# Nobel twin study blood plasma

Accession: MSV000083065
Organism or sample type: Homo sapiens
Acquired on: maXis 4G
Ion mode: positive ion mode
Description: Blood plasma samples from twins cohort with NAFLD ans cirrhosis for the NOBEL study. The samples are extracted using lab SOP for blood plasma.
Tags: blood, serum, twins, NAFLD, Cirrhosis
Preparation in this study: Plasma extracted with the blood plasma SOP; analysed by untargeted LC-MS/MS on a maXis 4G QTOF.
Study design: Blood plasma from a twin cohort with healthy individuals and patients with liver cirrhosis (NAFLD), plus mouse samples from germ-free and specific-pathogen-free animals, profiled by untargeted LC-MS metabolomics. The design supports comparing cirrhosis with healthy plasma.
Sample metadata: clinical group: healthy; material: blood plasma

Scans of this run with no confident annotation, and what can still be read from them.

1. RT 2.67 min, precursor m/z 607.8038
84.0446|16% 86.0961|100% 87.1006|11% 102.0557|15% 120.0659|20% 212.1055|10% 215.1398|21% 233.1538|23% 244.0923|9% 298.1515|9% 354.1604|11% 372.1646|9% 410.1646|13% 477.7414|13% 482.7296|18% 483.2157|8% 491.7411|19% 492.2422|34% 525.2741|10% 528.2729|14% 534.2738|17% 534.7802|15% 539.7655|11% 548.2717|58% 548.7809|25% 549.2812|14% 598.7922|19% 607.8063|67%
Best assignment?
By mass alone: 86.0961 C5H12N+, 84.0446 C4H6NO+.

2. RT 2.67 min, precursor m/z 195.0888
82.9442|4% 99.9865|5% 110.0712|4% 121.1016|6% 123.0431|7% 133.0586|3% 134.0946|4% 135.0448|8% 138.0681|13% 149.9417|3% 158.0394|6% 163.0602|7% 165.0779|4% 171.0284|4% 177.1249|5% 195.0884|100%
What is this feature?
Precursor loses CH2O to 165.0779. By mass alone: 110.0712 C5H8N3+.

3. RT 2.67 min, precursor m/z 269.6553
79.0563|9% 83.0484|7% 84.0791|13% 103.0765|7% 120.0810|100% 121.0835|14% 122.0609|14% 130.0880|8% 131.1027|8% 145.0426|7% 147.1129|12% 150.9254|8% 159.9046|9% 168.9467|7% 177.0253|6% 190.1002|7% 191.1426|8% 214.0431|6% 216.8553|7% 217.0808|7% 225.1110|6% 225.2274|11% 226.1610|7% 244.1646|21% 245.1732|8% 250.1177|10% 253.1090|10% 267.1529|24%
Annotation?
Not annotated.

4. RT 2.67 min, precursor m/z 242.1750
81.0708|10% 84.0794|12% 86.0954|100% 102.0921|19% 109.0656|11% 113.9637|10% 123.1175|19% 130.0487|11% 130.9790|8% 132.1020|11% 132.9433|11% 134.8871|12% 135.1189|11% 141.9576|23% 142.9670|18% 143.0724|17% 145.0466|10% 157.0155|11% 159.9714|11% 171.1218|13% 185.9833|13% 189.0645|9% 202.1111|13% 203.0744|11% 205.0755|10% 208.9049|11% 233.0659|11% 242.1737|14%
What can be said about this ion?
C13H24NO3+; most likely C13H23NO3 as [M+H]+. No structure assigned.

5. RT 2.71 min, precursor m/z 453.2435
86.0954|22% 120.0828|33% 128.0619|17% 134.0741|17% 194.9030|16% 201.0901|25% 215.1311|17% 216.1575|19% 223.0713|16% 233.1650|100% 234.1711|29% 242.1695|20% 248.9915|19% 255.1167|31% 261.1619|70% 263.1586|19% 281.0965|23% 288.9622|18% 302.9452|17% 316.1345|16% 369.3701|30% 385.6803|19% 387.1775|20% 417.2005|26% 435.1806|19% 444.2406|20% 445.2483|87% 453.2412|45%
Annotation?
Unassigned.

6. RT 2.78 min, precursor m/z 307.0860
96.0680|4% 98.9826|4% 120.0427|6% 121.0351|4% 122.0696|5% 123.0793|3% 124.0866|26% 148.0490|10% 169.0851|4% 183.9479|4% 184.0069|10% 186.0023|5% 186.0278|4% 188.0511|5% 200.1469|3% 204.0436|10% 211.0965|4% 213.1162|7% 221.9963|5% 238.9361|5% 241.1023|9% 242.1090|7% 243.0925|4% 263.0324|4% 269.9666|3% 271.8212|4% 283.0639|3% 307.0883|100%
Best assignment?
By mass alone: 124.0866 C6H10N3+.

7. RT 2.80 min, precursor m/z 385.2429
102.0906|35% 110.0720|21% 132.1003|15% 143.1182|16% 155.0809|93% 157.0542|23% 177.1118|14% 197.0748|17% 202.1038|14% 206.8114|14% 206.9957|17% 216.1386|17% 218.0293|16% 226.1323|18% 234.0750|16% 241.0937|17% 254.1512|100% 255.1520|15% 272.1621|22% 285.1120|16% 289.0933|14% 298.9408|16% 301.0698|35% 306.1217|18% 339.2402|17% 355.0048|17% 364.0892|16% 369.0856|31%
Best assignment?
By mass alone: 155.0809 C7H11N2O2+, 143.1182 C7H15N2O+.

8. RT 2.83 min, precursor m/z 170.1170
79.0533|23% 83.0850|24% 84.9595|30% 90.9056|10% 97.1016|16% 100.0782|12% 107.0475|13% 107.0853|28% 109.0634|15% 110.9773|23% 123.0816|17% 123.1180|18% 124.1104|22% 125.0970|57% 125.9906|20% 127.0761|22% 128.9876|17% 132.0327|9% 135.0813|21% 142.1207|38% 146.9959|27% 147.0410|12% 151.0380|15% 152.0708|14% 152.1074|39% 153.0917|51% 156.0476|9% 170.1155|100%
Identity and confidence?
Precursor loses H2O to 152.1074, CH2O2 to 124.1104, C3H9NO2 to 79.0533. By mass alone: 107.0853 C8H11+, 83.0850 C6H11+.

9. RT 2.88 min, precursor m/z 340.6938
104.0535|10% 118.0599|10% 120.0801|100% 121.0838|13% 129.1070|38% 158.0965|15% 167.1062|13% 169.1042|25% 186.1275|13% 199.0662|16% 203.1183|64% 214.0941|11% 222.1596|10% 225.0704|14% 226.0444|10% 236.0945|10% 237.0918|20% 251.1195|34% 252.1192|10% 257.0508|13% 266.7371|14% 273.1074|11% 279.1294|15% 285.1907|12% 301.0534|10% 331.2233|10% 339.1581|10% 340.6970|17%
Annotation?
By mass alone: 120.0801 C8H10N+.

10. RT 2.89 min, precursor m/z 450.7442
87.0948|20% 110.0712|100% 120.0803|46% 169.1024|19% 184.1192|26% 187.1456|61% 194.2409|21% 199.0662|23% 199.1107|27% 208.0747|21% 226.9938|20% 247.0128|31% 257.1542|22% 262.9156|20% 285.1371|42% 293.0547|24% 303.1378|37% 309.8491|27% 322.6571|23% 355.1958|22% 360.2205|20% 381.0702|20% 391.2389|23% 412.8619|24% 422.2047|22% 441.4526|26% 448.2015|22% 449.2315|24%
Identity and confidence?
By mass alone: 120.0803 C8H10N+, 110.0712 C5H8N3+.

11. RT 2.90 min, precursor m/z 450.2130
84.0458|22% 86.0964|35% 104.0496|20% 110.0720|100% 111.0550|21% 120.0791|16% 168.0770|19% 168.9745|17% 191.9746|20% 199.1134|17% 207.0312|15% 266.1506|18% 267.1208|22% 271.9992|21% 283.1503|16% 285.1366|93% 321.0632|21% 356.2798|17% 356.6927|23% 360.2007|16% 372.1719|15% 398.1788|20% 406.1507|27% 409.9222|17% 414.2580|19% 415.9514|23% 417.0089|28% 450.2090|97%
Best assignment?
By mass alone: 111.0550 C5H7N2O+, 104.0496 C7H6N+, 86.0964 C5H12N+.

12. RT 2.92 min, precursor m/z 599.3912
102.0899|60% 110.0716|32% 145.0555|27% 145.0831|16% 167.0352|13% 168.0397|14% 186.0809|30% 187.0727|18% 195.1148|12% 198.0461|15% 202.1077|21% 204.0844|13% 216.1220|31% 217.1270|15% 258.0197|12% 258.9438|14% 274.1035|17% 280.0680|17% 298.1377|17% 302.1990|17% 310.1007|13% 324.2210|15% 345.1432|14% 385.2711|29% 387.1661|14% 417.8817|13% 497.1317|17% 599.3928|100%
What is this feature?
By mass alone: 168.0397 C6H6N3O3+, 110.0716 C5H8N3+.

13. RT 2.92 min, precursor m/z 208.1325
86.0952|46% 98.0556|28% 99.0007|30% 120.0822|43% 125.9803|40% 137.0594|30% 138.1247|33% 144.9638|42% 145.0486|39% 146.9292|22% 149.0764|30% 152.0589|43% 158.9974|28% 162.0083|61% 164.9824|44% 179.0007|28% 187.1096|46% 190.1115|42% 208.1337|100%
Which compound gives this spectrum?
Composition C12H18NO2+; not identified further. A better scan would help confirm this. Much of the strong signal is not assigned to this ion.

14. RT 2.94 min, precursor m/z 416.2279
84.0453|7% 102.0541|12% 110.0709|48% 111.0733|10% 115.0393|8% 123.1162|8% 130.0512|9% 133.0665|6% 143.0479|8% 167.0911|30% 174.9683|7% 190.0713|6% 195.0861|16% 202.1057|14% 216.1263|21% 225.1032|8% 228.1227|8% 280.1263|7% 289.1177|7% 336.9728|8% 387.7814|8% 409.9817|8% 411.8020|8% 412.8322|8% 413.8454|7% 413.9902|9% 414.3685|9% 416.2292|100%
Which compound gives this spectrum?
By mass alone: 167.0911 C6H15O5+, 123.1162 C9H15+, 110.0709 C5H8N3+.

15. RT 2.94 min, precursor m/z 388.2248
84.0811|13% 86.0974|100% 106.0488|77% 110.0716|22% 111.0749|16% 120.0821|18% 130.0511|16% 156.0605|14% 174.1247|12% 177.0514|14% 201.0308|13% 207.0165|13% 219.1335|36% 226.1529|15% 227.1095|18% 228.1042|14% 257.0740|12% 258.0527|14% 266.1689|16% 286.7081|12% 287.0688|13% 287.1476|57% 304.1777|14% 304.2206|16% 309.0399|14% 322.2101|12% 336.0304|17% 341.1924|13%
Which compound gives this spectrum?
By mass alone: 110.0716 C5H8N3+, 84.0811 C5H10N+.

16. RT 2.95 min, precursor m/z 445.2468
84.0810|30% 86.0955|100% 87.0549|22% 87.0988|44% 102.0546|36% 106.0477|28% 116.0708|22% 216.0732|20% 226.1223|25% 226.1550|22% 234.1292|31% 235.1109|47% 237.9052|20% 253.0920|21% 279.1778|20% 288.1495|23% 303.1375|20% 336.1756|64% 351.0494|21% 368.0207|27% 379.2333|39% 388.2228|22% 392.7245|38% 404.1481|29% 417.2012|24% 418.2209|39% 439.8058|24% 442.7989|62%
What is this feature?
Tentative composition C28H33N2O3+. A better scan would help confirm this. Much of the strong signal is not assigned to this ion.

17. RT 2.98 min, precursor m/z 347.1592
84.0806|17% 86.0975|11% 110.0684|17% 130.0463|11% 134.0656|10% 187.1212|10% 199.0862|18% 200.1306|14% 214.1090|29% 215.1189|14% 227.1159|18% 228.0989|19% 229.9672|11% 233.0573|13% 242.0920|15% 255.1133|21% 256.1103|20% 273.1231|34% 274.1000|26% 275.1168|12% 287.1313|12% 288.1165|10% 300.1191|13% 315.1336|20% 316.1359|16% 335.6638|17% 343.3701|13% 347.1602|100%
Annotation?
Tentative composition C18H23N2O5+. A better scan would help confirm this.

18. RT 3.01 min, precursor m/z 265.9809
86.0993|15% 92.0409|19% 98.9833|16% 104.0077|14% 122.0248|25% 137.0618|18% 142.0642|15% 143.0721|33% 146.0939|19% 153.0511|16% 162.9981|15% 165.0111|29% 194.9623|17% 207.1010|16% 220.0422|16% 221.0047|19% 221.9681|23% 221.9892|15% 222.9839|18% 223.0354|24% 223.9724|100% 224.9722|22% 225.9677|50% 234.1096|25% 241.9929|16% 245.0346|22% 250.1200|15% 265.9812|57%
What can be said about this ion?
Tentative composition C11H9BrNO2+. A better scan would help confirm this. Much of the strong signal is not assigned to this ion.

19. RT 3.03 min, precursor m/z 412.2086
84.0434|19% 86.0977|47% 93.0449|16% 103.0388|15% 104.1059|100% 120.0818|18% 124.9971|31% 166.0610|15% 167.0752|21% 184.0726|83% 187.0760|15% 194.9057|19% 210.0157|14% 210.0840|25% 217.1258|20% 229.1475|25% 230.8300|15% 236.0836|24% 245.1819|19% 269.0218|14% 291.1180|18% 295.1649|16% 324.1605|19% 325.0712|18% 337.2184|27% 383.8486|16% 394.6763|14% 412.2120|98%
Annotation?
By mass alone: 103.0388 C4H7O3+, 93.0449 C5H5N2+.
